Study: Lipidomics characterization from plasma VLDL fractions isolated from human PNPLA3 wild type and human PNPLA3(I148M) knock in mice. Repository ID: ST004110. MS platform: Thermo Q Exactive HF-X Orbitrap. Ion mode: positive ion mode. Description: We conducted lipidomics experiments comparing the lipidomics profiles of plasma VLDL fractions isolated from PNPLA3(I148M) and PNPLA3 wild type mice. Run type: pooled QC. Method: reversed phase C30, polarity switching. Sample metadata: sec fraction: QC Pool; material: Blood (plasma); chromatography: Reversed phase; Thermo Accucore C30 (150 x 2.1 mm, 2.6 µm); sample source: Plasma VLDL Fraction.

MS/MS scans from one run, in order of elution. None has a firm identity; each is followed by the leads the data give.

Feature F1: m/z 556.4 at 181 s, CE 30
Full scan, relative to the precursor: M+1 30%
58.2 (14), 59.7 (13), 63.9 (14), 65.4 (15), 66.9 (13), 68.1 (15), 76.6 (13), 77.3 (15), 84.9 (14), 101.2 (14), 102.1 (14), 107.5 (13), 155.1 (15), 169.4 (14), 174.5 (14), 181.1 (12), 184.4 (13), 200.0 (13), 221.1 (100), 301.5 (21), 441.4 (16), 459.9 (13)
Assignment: Ion formula C28H62NO9+; adduct and structure open. A better scan would help confirm this.

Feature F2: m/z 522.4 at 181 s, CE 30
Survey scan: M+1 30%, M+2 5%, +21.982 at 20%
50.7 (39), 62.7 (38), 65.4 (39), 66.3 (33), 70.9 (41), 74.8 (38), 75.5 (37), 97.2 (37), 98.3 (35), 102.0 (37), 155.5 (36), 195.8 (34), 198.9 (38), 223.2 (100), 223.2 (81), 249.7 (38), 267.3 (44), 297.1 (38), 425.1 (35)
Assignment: Ion formula C26H53NO7P+; adduct and structure open. A better scan would help confirm this.

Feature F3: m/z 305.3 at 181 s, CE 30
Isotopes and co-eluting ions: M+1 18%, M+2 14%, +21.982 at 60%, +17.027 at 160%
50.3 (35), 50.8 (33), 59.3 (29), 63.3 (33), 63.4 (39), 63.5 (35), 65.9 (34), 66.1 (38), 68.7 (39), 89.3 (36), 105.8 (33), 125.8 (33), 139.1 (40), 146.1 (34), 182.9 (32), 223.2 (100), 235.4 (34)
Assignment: Tentative composition C17H37O4+. A better scan would help confirm this.

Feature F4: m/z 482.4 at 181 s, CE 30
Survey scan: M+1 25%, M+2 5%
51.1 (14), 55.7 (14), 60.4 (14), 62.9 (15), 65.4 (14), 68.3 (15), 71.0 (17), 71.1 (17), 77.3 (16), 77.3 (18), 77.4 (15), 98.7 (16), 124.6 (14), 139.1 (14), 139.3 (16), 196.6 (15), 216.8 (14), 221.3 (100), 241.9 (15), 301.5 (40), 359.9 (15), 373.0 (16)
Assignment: Ion formula C25H56NO7+; adduct and structure open. A better scan would help confirm this.

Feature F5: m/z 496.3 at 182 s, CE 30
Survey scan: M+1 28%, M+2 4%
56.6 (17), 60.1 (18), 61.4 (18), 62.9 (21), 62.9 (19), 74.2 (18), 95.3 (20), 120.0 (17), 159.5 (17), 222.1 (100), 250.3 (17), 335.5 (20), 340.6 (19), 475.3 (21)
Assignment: Ion formula C24H51NO7P+; adduct and structure open. A better scan would help confirm this.

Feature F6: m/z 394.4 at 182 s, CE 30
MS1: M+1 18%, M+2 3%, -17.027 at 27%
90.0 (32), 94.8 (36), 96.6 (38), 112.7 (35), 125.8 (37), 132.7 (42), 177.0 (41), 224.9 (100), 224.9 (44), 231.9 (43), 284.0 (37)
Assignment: Ion formula C21H48NO5+; adduct and structure open. A better scan would help confirm this.

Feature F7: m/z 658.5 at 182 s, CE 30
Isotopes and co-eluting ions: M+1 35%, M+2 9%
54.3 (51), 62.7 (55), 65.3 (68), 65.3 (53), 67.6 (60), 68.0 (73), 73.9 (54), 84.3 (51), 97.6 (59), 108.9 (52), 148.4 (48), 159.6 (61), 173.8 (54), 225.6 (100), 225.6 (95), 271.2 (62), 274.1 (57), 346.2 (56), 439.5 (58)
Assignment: Ion formula C33H72NO11+; adduct and structure open. A better scan would help confirm this.

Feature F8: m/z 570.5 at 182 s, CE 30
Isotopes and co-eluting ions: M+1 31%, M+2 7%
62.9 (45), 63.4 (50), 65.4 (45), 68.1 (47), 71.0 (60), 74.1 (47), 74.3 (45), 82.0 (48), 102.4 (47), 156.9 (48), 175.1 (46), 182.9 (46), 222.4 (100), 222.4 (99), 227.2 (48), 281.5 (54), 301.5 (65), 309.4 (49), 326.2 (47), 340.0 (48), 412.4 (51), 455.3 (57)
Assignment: Ion formula C29H64NO9+; adduct and structure open. A better scan would help confirm this.

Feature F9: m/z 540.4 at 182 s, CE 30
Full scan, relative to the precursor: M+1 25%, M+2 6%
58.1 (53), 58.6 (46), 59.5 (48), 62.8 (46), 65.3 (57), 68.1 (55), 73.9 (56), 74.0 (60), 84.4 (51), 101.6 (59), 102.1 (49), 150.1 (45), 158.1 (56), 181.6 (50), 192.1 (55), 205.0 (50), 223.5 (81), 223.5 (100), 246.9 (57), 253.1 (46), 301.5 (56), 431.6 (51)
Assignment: Ion formula C28H62NO8+; adduct and structure open. A better scan would help confirm this.

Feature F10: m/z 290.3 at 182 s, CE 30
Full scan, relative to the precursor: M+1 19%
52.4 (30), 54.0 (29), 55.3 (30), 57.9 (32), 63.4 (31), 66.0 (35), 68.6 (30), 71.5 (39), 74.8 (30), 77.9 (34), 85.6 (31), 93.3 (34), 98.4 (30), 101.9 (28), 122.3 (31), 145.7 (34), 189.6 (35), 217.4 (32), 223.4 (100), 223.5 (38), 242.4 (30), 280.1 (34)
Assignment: Tentative composition C16H36NO3+. A better scan would help confirm this.

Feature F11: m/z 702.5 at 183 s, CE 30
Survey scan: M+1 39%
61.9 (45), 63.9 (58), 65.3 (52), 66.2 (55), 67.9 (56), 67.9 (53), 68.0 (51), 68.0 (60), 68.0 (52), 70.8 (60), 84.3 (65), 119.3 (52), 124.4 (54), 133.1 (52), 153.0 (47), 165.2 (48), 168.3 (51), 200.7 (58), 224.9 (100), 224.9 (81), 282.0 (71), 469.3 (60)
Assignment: Tentative composition C35H76NO12+. A better scan would help confirm this.

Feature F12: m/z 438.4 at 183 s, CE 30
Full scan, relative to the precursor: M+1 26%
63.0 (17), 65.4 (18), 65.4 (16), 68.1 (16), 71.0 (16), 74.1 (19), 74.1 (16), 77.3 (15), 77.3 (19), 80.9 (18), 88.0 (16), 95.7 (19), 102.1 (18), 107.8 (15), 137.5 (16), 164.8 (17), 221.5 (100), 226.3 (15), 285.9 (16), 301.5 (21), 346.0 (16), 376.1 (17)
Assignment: Ion formula C23H52NO6+; adduct and structure open. A better scan would help confirm this.

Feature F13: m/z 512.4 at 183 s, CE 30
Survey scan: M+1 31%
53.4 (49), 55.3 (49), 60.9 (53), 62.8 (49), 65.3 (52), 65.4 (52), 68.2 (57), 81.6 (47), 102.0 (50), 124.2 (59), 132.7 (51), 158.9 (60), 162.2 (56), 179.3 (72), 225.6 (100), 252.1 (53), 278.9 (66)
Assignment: Ion formula C26H58NO8+; adduct and structure open. A better scan would help confirm this.

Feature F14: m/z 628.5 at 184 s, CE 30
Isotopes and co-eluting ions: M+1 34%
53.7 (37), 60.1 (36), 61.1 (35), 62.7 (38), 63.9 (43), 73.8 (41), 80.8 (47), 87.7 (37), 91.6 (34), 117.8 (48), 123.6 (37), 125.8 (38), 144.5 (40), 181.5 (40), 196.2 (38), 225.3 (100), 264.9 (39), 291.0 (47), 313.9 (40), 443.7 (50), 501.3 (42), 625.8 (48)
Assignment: Ion formula C32H70NO10+; adduct and structure open. A better scan would help confirm this.

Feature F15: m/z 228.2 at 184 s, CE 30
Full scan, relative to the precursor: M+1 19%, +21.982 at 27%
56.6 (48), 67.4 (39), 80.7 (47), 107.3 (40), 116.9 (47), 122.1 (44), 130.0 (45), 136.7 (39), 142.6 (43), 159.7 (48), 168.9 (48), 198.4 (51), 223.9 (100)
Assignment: Ion formula C13H26NO2+; adduct and structure open. A better scan would help confirm this.

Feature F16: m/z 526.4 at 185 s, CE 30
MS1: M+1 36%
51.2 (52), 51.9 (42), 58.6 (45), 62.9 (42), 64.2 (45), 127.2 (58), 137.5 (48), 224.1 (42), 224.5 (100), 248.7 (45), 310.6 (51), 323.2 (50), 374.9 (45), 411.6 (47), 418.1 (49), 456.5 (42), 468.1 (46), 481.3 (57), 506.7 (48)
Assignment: Ion formula C27H60NO8+; adduct and structure open. A better scan would help confirm this.

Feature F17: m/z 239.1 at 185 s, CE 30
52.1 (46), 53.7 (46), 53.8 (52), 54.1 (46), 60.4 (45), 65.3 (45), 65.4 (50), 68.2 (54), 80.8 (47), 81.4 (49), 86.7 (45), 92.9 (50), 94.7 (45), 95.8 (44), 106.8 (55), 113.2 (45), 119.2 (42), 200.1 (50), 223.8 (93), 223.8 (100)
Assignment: Ion formula C10H23O6+; adduct and structure open. A better scan would help confirm this. The spectrum may be mixed.

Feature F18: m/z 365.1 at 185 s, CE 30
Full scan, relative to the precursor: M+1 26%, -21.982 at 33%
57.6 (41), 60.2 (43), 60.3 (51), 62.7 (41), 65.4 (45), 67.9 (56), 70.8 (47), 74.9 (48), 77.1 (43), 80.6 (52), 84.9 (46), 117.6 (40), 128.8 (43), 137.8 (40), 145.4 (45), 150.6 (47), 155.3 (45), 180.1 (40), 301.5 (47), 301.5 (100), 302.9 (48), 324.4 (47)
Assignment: Tentative composition C20H22NaO5+. This ion alone may not settle the call.

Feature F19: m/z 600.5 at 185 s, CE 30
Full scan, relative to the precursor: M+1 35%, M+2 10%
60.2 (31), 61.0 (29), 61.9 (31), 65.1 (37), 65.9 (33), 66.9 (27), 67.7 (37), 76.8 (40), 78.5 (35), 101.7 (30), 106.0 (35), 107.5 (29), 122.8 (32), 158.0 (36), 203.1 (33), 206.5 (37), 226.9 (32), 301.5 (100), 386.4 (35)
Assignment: Ion formula C30H66NO10+; adduct and structure open. A better scan would help confirm this.

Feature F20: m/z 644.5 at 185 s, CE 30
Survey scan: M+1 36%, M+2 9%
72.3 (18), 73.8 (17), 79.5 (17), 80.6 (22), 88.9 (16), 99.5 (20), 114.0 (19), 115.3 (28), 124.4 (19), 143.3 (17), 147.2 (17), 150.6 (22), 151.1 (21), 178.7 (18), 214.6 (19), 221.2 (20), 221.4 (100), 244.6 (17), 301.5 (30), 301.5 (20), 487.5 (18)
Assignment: Ion formula C32H70NO11+; adduct and structure open. A better scan would help confirm this.

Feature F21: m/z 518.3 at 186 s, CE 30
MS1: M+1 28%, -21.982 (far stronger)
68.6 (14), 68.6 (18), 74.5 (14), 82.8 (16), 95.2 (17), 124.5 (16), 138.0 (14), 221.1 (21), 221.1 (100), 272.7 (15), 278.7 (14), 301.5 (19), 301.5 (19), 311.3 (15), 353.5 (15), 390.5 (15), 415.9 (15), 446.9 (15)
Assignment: Ion formula C24H50NNaO7P+; adduct and structure open. This ion alone may not settle the call.

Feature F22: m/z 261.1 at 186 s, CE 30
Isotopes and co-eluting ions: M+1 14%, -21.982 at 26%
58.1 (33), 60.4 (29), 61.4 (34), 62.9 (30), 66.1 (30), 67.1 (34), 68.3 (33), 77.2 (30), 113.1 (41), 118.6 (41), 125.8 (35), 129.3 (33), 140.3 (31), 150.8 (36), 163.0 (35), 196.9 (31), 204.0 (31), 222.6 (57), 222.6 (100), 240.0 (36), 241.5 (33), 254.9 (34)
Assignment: Ion formula C13H18NaO4+; adduct and structure open. This ion alone may not settle the call.
